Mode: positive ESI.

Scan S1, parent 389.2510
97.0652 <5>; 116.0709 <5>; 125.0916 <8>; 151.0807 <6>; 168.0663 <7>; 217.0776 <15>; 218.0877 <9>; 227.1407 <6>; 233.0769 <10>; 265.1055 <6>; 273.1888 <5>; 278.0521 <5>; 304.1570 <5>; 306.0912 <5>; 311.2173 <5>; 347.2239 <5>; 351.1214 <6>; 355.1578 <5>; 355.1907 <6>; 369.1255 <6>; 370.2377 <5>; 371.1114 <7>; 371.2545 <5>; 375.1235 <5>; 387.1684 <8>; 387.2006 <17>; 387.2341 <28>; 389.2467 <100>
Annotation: Small ions: 116.0709 C5H10NO2+. Retention time: 3.7 min.

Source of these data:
Organism: Homo sapiens
Acquired on: maXis
Study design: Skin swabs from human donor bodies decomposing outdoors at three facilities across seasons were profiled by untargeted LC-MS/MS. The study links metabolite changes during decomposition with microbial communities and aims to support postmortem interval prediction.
Sample metadata: clinical group: deceased; treatment: decomposition of donor body outdoors; method: reverse phase C18, positive ESI, maXis II; extract: 80% methanol; material: skin swab
Project: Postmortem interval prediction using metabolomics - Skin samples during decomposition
